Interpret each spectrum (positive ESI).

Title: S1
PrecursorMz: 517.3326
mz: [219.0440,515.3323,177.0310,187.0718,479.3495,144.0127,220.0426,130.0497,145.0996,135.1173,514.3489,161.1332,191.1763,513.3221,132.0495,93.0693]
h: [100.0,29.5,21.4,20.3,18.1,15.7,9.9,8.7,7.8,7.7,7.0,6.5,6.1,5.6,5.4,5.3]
Low-mass fragments fit 161.1332 C12H17+, 135.1173 C10H15+, 130.0497 C5H8NO3+. Observed at 6.3 min.

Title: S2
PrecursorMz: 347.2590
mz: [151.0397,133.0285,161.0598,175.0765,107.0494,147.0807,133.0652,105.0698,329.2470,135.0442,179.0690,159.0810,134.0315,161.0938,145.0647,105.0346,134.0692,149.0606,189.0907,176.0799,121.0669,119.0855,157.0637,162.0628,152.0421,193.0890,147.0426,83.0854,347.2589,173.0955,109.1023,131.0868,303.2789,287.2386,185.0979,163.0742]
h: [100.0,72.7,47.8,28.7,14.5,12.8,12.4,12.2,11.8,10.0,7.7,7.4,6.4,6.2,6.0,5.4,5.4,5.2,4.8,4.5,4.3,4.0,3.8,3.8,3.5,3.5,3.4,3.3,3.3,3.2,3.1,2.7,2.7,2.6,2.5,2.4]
Tentatively Ginkgolic acid, CCCCCCC=CCCCCCCCc1cccc(O)c1C(=O)O or a related isomer (C22H34O3, [M+H]+). Likely class: Benzene and substituted derivatives. Observed at 7.4 min.
Possible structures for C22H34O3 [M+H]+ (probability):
- 63% Ginkgolic acid, CCCCCCC=CCCCCCCCc1cccc(O)c1C(=O)O
- 37% none of these
Peaks:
- 105.0346: C7H5O+
- 105.0698: C8H9+
- 107.0494: C7H7O+
- 119.0855: C9H11+
- 133.0285: C8H5O2+
- 133.0652: C9H9O+
- 135.0442: C8H7O2+
- 145.0647: C10H9O+
- 147.0807: C10H11O+
- 149.0606: C9H9O2+ (C13H26O lost)
- 151.0397: C8H7O3+ (C14H28 lost)
- 159.0810: C11H11O+ (C11H24O2 lost)
- 161.0598: C10H9O2+ (C12H26O lost)
- 175.0765: C11H11O2+ (C11H24O lost)
- 189.0907: C12H13O2+ (C10H22O lost)
- 329.2470: C22H33O2+ (H2O lost)
- 347.2589: C22H35O3+ precursor

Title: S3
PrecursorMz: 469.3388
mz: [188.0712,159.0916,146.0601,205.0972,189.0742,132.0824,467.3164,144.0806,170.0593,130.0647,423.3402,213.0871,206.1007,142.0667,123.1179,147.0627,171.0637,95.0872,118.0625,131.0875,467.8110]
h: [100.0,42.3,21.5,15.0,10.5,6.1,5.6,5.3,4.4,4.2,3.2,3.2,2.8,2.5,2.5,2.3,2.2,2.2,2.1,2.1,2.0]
Low-mass fragments fit 159.0916 C10H11N2+, 144.0806 C10H10N+. Commonly read as 159.0916 (tryptophan immonium), though other structures fit. Observed at 6.8 min.

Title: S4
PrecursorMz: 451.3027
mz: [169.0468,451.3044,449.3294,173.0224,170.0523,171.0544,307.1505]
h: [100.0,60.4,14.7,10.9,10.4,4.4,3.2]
Tentative composition C24H44NaO6+. Observed at 6.7 min.
Possible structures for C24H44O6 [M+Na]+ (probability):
- 46% Sorbitan monooleate, CCCCCCCCC=CCCCCCCCC(=O)OCC(O)C1OCC(O)C1O
- 54% none of these
Peaks:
- 169.0468: C6H10NaO4+
- 451.3044: C24H44NaO6+ precursor

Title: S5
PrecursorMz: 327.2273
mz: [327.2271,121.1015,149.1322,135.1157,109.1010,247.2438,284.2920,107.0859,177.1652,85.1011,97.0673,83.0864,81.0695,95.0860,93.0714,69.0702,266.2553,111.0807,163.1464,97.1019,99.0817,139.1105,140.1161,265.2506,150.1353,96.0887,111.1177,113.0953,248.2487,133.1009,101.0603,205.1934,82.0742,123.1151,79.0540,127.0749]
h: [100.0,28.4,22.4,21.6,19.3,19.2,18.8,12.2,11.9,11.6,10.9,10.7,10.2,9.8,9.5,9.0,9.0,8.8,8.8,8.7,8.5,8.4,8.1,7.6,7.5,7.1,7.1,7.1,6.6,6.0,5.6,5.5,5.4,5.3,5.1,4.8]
Low-mass fragments fit 149.1322 C11H17+, 133.1009 C10H13+, 121.1015 C9H13+, 111.0807 C7H11O+, 109.1010 C8H13+, 107.0859 C8H11+, 101.0603 C5H9O2+, 95.0860 C7H11+, 85.1011 C6H13+, 81.0695 C6H9+, 79.0540 C6H7+, 69.0702 C5H9+. Observed at 7.1 min.

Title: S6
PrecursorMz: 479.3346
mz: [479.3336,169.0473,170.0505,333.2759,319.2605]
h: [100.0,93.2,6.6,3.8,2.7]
Likely formula C26H48O6 ([M+Na]+, ion C26H48NaO6+). Observed at 7.2 min.
Peaks:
- 169.0473: C6H10NaO4+
- 333.2759: C20H38NaO2+ (C6H10O4 lost)
- 479.3336: C26H48NaO6+ precursor

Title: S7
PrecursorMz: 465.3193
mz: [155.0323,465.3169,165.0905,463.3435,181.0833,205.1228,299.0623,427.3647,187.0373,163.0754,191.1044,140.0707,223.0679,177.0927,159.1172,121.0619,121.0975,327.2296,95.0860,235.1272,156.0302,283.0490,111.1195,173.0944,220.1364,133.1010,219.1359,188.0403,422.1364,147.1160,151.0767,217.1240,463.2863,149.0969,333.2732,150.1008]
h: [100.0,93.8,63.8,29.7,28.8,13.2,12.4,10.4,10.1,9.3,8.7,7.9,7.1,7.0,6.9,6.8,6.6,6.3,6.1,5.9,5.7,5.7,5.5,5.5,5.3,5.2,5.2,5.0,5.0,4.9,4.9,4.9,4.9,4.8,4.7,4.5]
Tentative composition C25H46NaO6+. Observed at 7.1 min.
Peaks:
- 95.0860: C7H11+
- 121.0619: C6H10NaO+
- 133.1010: C10H13+
- 149.0969: C10H13O+
- 155.0323: C5H8NaO4+
- 159.1172: C12H15+
- 163.0754: C10H11O2+
- 165.0905: C10H13O2+
- 173.0944: C10H14NaO+
- 181.0833: C8H14NaO3+
- 191.1044: C10H16NaO2+
- 205.1228: C13H17O2+
- 219.1359: C12H20NaO2+
- 465.3169: C25H46NaO6+ precursor

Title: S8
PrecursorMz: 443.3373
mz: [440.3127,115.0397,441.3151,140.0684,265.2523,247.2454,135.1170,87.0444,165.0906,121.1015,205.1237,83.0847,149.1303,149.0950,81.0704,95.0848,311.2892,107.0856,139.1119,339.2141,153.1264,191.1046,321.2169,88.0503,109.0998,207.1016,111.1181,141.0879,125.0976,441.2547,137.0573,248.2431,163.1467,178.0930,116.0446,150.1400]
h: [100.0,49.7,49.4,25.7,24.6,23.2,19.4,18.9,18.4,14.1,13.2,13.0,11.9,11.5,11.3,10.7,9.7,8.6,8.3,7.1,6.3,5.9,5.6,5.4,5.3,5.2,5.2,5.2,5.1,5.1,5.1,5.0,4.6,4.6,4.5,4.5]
Tentative composition C25H47O6+. Observed at 7.1 min.

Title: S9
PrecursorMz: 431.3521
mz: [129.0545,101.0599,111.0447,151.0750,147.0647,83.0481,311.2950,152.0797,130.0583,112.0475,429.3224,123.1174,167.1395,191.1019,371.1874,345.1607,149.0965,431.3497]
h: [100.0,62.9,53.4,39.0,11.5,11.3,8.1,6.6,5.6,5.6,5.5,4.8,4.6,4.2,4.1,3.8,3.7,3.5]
Tentative composition C28H47O3+. Observed at 6.0 min.
Peaks:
- 101.0599: C5H9O2+
- 111.0447: C6H7O2+
- 123.1174: C9H15+
- 129.0545: C6H9O3+
- 151.0750: C9H11O2+
- 311.2950: C20H39O2+ (C8H8O lost)
- 431.3497: C28H47O3+ precursor
